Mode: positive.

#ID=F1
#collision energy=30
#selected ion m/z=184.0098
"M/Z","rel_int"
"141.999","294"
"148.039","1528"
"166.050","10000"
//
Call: Ion formula probably C4H10NO3S2+. The call may need more than this one scan. Much of the strong signal is not assigned to this ion. The spectrum may be mixed. It comes off at 223 s.

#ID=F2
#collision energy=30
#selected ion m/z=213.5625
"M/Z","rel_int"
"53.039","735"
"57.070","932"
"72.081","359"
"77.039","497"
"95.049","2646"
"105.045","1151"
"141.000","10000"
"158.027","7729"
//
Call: No annotation. It comes off at 294 s.

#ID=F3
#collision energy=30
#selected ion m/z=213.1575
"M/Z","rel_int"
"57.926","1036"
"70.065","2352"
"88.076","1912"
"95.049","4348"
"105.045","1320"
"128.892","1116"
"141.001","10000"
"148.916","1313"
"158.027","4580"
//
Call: By mass alone: 88.076 C4H10NO+. It comes off at 302 s.

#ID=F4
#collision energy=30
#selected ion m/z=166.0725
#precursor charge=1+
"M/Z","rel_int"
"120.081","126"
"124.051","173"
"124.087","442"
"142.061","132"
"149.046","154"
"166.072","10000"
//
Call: C6H8N5O+; most likely C6H7N5O as [M+H]+. No structure assigned. It comes off at 317 s.

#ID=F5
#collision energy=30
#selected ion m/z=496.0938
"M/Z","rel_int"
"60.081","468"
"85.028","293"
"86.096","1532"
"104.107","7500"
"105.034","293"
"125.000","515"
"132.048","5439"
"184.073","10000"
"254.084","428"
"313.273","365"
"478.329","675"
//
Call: By mass alone: 104.107 C5H14NO+, 86.096 C5H12N+. Formula candidates: C25H19N3NaO5S+ 0.12. It comes off at 321 s.

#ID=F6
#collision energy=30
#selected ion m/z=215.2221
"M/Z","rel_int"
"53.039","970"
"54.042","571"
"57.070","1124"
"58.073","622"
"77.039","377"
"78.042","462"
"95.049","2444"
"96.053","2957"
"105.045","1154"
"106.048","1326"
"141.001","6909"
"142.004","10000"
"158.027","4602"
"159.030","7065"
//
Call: Not annotated. The spectrum may be mixed. It comes off at 334 s.

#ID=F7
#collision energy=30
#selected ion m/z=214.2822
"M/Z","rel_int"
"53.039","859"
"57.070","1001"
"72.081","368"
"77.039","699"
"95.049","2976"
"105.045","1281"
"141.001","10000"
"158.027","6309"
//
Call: No annotation. The spectrum may be mixed. It comes off at 336 s.

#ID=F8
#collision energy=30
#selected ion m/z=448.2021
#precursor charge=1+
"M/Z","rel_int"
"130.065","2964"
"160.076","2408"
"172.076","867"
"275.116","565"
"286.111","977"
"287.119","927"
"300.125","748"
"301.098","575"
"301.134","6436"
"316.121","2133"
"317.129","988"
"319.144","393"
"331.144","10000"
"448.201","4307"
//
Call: Formula candidates: C29H26N3O2+ 0.64. If right, neutral C29H25N3O2, [M+H]+. Assuming C29H26N3O2+: fragment formulas: 331.144 C21H19N2O2+, 317.129 C20H17N2O2+, 301.134 C20H17N2O+, 301.098 C19H13N2O2+, 287.119 C19H15N2O+, 172.076 C11H10NO+, 160.076 C10H10NO+, 130.065 C9H8N+. It comes off at 361 s.

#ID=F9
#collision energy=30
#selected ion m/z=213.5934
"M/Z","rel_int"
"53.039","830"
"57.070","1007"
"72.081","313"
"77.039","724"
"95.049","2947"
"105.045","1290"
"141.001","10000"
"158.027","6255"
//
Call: Unknown. It comes off at 373 s.

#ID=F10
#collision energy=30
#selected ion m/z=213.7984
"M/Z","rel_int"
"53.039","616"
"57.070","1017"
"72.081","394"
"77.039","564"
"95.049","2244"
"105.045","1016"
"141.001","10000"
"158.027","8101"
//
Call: Unassigned. The spectrum may be mixed. It comes off at 374 s.

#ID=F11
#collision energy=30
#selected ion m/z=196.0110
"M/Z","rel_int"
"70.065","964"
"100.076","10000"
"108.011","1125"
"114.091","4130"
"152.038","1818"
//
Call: Unknown. The spectrum may be mixed. It comes off at 378 s.

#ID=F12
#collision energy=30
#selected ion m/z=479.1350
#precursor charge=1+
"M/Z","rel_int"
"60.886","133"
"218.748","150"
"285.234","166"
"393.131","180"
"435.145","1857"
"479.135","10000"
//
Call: Losses from the precursor: CO2 to 435.145. Formula candidates: C27H27O4S2+ 0.19. It comes off at 424 s.

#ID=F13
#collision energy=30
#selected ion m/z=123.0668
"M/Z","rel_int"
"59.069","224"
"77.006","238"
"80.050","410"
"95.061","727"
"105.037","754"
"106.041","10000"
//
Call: Composition C4H12NOS+; not identified further. The selected precursor is its M+1 isotope peak. It comes off at 445 s.

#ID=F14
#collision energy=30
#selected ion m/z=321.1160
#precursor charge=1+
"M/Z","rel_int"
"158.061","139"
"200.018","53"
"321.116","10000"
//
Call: Composition C11H22NaO9+; not identified further. This ion alone may not settle the call. It comes off at 455 s.

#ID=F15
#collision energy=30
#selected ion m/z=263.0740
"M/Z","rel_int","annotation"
"118.086","52",""
"173.042","140","C5H10NaO5+"
"216.137","61",""
"245.064","54","C8H14NaO7+"
"263.075","10000","precursor"
//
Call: Ion formula probably C8H16NaO8+. It comes off at 461 s.
Chance of each structure for C8H16O8 [M+Na]+: 6-(1,2,3-trihydroxypropyl)oxane-2,3,4,5-tetrol, OCC(O)C(O)C1OC(O)C(O)C(O)C1O: 0.11; glycero-galacto-Octulose, OCC(O)C1OC(O)(CO)C(O)C(O)C1O: 0.09; something else: 0.80

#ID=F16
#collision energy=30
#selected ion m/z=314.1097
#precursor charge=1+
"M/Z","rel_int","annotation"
"152.057","10000","C5H6N5O+"
"314.111","209","precursor"
//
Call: Composition C11H16N5O6+; not identified further. A better scan would help confirm this. It comes off at 497 s.

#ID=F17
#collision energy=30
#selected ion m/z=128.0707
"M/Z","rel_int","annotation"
"55.055","230",""
"57.045","798",""
"72.081","10000","C4H10N+"
"82.065","1285","C5H8N+"
"84.045","1818","C4H6NO+"
"97.076","1848",""
"100.076","645","C5H10NO+"
"110.060","585","C6H8NO+"
"111.092","627",""
"128.071","3057","precursor"
//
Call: Composition C6H10NO2+; not identified further. A better scan would help confirm this. The spectrum may be mixed. It comes off at 506 s.
Chance of each structure for C6H9NO2 [M+H]+: 5-propylidene-1,3-oxazolidin-2-one, CCC=C1CNC(=O)O1: 0.11; 6-oxa-3-azabicyclo[3.2.1]octan-4-one, O=C1NCC2COC1C2: 0.04; 4,4-dimethylpyrrolidine-2,3-dione, CC1(C)CNC(=O)C1=O: 0.03; something else: 0.82

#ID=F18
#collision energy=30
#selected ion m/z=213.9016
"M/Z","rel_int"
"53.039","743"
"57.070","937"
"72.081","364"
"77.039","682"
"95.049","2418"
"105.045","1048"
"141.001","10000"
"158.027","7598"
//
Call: No annotation. The spectrum may be mixed. It comes off at 509 s.

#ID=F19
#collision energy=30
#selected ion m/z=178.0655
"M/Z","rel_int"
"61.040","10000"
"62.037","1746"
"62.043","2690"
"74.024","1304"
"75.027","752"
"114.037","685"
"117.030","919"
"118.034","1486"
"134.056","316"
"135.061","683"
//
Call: [M+H]+ of C4H8N4O4, probably Allantoic acid, NC(=O)NC(NC(N)=O)C(=O)O. Likely class: Carboxylic acids and derivatives. The selected precursor is its M+1 isotope peak. It comes off at 513 s.

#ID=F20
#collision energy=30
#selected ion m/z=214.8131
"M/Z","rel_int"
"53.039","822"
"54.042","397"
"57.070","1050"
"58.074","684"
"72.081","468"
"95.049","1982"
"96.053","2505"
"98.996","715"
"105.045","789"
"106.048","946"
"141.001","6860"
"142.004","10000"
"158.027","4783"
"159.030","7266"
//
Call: Not annotated. It comes off at 514 s.

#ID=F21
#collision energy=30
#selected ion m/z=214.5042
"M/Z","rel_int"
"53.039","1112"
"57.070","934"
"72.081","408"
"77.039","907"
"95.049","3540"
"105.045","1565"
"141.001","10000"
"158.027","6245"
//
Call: Unknown. The spectrum may be mixed. It comes off at 514 s.

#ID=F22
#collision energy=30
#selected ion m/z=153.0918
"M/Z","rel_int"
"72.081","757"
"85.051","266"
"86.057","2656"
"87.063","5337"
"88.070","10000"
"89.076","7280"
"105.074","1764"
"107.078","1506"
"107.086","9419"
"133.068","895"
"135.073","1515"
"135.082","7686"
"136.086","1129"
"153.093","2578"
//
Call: Losses from the precursor: H2O to 135.082, CH2O2 to 107.086, CH2O2 + H2O to 89.076. By mass alone: 72.081 C4H10N+. It comes off at 521 s.

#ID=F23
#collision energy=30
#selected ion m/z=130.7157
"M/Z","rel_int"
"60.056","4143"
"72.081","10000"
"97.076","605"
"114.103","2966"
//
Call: Not annotated. The spectrum may be mixed. It comes off at 533 s.

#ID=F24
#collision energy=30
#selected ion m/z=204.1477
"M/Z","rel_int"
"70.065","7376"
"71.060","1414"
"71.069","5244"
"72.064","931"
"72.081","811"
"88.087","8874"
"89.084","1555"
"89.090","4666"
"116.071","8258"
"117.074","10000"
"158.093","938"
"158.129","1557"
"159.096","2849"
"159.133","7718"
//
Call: By mass alone: 158.093 C6H12N3O2+, 88.087 C3H10N3+, 72.081 C4H10N+, 71.060 C3H7N2+, 70.065 C4H8N+. The spectrum may be mixed. It comes off at 537 s.

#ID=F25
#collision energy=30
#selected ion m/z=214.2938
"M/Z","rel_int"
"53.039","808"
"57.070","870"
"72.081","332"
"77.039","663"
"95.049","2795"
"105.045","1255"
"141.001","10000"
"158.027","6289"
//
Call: Unknown. It comes off at 565 s.

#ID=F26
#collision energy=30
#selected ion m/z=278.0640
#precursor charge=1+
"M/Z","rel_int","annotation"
"69.034","549","C4H5O+"
"85.029","994","C4H5O2+"
"97.029","620","C5H5O2+"
"98.984","6338","H4O4P+"
"99.044","562","C5H7O2+"
"109.029","1804","C6H5O2+"
"127.039","10000","C6H7O3+"
"134.045","795",""
"143.058","491",""
"207.006","1005","C6H8O6P+"
"212.055","1058",""
"225.016","3457","C6H10O7P+"
"243.027","1495","C6H12O8P+"
"260.076","2048",""
//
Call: Tentatively Glucose 6-phosphate, O=P(O)(O)OCC1OC(O)C(O)C(O)C1O or a related isomer (C6H13O9P, [M+NH4]+). Likely class: Organooxygen compounds. It comes off at 582 s.
Chance of each structure for C6H13O9P [M+NH4]+: Glucose 6-phosphate, O=P(O)(O)OCC1OC(O)C(O)C(O)C1O: 0.55; something else: 0.45

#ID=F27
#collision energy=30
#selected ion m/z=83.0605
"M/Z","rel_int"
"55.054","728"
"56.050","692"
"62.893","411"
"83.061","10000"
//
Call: C4H7N2+; most likely C4H6N2 as [M+H]+. No structure assigned. It comes off at 900 s.

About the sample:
Sample origin: Arabidopsis thaliana
Acquired on: Thermo Q Exactive HF hybrid Orbitrap
Method: HILIC amide, positive mode
Material: plant tissue
Data set: Arabidopsis Nit1 knockout metabolomics
Accession: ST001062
